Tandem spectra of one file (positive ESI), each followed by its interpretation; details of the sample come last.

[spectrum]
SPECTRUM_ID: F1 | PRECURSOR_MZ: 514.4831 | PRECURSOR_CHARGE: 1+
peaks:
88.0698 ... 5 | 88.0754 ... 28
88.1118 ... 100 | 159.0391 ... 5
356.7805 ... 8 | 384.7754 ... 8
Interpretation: Ion formula probably C31H64NO4+. RT = 44.5 min

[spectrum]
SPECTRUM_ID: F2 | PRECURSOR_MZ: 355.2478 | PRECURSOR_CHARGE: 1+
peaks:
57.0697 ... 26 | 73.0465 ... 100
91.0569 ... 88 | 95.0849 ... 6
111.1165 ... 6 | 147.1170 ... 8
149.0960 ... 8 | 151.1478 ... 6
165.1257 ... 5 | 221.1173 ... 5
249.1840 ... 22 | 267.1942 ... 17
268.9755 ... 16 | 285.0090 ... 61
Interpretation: Reads as siloxane background ion. RT = 44.6 min

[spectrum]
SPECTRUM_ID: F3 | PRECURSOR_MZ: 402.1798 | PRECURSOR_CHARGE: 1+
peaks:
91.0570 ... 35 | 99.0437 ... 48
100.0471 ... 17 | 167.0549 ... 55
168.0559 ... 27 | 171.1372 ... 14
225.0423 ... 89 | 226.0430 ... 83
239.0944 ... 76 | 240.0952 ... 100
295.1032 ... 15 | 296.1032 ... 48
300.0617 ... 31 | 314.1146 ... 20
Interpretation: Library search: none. No confident formula. Small ions: 171.1372 C10H19O2+, 99.0437 C5H7O2+. RT = 44.6 min

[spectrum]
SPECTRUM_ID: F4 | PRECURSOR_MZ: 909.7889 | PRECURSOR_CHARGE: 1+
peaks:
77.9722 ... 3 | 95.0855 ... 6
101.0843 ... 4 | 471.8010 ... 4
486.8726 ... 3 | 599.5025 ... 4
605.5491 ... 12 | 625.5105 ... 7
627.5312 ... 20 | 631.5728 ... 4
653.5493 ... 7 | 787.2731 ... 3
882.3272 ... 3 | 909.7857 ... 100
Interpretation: C57H106NaO6+; most likely C57H106O6 as [M+Na]+. No structure assigned. This scan alone may not settle the call. RT = 44.6 min.
Peak assignments: 95.0855 = C7H11+; 599.5025 = C39H67O4+; 605.5491 = C39H73O4+; 909.7857 = C57H106NaO6+ precursor

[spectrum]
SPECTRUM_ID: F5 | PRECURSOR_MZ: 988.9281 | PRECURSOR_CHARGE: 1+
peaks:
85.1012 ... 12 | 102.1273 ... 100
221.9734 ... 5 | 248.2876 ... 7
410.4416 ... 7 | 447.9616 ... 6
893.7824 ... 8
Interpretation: Ion formula probably C63H122NO6+. RT = 44.7 min.
Peak assignments: 85.1012 = C6H13+

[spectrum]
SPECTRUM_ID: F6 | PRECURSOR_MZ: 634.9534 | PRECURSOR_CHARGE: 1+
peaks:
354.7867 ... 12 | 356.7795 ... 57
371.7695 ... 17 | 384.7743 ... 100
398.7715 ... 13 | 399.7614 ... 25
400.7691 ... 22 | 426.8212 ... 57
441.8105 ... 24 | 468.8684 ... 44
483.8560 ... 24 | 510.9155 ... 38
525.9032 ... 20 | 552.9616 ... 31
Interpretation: Reads as inorganic or metal-containing ion. RT = 44.7 min

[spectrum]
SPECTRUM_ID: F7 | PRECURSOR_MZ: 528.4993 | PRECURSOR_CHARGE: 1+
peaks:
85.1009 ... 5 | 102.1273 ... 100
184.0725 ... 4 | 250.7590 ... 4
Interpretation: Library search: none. Tentative formulas, best first: C32H66NO4+ (73% of fragment height). Small ions: 102.1273 C6H16N+, 85.1009 C6H13+. RT = 44.8 min

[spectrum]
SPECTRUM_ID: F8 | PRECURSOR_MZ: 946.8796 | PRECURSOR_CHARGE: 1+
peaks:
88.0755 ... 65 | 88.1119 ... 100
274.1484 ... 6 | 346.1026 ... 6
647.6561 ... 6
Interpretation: Ion formula probably C60H116NO6+. Likely class: Glycerolipids. RT = 44.8 min

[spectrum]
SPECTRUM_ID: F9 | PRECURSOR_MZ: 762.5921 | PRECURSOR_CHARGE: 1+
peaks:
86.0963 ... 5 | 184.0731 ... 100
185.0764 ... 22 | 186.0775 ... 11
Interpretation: Likely the lipid PC 34:1 (C42H82NO8P, [M+H]+). What was isolated is the M+2 isotope of that ion. RT = 44.8 min

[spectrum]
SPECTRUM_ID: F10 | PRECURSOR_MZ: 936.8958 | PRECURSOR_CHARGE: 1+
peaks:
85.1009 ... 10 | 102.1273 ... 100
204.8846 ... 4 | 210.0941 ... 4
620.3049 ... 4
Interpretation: Ion formula probably C59H118NO6+. Likely class: Glycerolipids. RT = 44.8 min.
Peak assignments: 85.1009 = C6H13+

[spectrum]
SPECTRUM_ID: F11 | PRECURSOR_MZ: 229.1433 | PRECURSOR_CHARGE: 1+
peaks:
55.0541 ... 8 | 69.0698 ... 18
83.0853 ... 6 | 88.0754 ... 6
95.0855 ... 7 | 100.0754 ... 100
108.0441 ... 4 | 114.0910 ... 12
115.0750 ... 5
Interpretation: Ion formula probably C12H21O4+. Another ion of the same compound would help confirm this. Some main peaks are unassigned, so the spectrum may be mixed. RT = 44.9 min

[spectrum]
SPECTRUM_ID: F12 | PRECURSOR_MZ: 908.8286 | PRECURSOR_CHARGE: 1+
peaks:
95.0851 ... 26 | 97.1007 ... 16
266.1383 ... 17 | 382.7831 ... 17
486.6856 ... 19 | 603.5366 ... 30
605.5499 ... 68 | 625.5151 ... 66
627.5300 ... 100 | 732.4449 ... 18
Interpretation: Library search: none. No confident formula. Small ions: 97.1007 C7H13+, 95.0851 C7H11+. RT = 44.9 min

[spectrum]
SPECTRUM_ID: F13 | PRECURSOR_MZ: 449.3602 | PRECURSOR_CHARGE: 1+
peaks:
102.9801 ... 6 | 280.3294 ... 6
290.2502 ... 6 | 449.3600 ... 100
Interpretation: Ion formula C26H50NaO4+; adduct and structure open. Another ion of the same compound would help confirm this. RT = 45.1 min

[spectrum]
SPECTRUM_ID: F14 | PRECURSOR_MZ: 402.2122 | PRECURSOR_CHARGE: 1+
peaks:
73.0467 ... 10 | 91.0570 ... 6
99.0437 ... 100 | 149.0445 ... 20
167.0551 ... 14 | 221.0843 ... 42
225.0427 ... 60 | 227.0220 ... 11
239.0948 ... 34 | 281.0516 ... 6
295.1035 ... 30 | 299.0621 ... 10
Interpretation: Reads as siloxane background ion. RT = 45.1 min

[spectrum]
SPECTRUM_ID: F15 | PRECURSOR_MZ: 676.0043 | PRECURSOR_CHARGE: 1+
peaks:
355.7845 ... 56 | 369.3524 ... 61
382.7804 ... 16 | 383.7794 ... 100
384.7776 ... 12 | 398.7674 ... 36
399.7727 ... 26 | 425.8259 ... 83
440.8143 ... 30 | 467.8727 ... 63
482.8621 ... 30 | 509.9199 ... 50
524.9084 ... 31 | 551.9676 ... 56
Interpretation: Reads as inorganic or metal-containing ion. RT = 45.1 min

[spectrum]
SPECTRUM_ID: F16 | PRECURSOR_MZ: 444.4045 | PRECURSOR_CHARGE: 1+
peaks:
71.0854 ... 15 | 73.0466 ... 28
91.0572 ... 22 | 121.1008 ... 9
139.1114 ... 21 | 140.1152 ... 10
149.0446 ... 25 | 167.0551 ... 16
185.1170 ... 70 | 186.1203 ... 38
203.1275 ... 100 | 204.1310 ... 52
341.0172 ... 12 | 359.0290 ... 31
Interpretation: C26H54NO4+; most likely C26H50O4 as [M+NH4]+. No structure assigned. Some main peaks are unassigned, so the spectrum may be mixed. RT = 45.1 min

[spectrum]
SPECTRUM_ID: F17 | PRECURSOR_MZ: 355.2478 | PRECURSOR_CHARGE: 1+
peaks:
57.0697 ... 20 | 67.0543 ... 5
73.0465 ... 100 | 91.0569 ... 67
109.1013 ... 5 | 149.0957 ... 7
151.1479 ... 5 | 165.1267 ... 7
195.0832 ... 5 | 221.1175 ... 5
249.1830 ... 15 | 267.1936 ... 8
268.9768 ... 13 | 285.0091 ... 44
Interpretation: Reads as siloxane background ion. RT = 45.2 min

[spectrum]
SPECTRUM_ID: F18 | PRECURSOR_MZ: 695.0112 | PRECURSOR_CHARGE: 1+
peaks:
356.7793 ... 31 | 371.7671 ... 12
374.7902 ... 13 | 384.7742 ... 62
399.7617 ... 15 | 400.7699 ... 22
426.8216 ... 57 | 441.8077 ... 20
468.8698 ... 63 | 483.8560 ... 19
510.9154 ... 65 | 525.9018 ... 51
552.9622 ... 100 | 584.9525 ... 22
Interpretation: Reads as inorganic or metal-containing ion. RT = 45.2 min

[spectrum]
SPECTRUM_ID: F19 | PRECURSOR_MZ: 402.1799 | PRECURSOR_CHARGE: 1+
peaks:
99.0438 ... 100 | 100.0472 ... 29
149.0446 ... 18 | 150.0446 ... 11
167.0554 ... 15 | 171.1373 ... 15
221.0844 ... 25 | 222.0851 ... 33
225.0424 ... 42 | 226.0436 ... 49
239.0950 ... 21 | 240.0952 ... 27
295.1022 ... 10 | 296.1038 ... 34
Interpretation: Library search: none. No confident formula. Small ions: 171.1373 C10H19O2+, 99.0438 C5H7O2+. RT = 45.2 min

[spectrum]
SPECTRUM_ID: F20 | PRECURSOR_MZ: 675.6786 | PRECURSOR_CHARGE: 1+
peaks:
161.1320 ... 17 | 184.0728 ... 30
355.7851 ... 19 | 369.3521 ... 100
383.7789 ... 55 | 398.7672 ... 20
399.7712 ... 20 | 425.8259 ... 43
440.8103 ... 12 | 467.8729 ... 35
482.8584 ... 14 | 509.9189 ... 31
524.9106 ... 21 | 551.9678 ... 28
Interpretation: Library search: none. No confident formula. Small ions: 161.1320 C12H17+. RT = 45.2 min

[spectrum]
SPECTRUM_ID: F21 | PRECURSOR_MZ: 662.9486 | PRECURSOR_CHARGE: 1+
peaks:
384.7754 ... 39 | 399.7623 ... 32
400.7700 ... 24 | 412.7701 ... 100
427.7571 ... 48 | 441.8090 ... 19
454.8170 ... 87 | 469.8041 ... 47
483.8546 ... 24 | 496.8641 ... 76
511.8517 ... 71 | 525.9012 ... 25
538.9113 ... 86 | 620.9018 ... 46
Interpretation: Reads as inorganic or metal-containing ion. RT = 45.2 min

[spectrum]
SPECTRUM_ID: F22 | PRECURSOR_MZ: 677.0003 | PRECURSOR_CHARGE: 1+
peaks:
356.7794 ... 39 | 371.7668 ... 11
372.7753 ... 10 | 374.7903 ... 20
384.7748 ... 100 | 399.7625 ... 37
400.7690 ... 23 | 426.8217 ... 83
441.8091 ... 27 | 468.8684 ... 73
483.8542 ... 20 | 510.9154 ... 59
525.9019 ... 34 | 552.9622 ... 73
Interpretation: Reads as inorganic or metal-containing ion. RT = 45.3 min

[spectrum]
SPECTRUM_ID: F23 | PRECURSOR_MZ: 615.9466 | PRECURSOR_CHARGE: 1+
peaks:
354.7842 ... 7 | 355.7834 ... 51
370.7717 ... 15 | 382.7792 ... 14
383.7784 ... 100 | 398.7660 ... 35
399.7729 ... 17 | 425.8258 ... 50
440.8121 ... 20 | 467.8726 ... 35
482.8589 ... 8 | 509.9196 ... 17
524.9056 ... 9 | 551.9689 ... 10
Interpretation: Reads as inorganic or metal-containing ion. RT = 45.3 min

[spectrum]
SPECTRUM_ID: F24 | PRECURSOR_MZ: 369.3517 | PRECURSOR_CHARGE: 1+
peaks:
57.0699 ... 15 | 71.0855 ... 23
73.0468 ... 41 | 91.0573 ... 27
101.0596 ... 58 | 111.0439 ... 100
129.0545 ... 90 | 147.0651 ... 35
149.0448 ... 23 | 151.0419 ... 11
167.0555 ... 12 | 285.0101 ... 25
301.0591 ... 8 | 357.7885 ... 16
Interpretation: Ion formula C27H45+; adduct and structure open. Possibly formed in the source. Some main peaks are unassigned, so the spectrum may be mixed. RT = 45.3 min

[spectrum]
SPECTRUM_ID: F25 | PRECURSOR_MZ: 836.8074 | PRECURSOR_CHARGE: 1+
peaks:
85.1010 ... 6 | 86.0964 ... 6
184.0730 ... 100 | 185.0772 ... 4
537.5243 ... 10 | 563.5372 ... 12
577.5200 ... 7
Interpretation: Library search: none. No confident formula. Small ions: 86.0964 C5H12N+, 85.1010 C6H13+. RT = 45.3 min

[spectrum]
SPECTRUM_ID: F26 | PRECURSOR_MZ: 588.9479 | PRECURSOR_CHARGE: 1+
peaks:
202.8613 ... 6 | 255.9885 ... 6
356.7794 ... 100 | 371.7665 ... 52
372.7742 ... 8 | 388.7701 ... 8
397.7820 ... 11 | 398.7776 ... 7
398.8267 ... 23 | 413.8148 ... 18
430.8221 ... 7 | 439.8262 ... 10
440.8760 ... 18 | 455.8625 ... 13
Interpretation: Reads as inorganic or metal-containing ion. RT = 45.5 min

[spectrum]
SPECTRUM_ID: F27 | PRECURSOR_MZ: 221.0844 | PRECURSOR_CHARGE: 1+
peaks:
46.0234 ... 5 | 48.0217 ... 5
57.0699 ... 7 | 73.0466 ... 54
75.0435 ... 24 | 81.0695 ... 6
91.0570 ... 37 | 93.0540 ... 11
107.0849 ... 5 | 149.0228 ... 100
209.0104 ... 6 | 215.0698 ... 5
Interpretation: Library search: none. No confident formula. Small ions: 107.0849 C8H11+, 93.0540 C3H9O3+, 81.0695 C6H9+, 75.0435 C3H7O2+, 57.0699 C4H9+. RT = 45.5 min

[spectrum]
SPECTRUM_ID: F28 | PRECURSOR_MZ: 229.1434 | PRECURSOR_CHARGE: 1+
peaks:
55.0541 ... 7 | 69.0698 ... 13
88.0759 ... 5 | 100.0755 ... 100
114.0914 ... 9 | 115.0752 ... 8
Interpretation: Ion formula probably C12H21O4+. Another ion of the same compound would help confirm this. Some main peaks are unassigned, so the spectrum may be mixed. RT = 45.6 min

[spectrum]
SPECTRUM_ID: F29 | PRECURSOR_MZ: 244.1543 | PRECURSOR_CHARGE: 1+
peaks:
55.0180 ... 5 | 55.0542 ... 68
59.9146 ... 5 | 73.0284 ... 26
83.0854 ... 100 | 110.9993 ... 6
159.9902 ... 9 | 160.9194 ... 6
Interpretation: [M+NH4]+ of C12H18O4; a weak lead is 1,6-Bis(acryloyloxy)hexane, C=CC(=O)OCCCCCCOC(=O)C=C or something close to it. RT = 45.6 min.
Ranked candidates for C12H18O4 [M+NH4]+: 1,6-Bis(acryloyloxy)hexane, C=CC(=O)OCCCCCCOC(=O)C=C (0.34); (3-methyl-5-prop-2-enoyloxypentyl) prop-2-enoate, C=CC(=O)OCCC(C)CCOC(=O)C=C (0.04); 5-prop-2-enoyloxyhexyl prop-2-enoate, C=CC(=O)OCCCCC(C)OC(=O)C=C (0.04); not listed (0.58)
Peak assignments: 55.0180 = C3H3O+ (C9H19NO3 lost); 55.0542 = C4H7+ (C8H15NO4 lost); 73.0284 = C3H5O2+ (C9H17NO2 lost); 83.0854 = C6H11+ (C6H11NO4 lost)

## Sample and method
Species: Homo sapiens
Instrument: Orbitrap Eclipse
Sample: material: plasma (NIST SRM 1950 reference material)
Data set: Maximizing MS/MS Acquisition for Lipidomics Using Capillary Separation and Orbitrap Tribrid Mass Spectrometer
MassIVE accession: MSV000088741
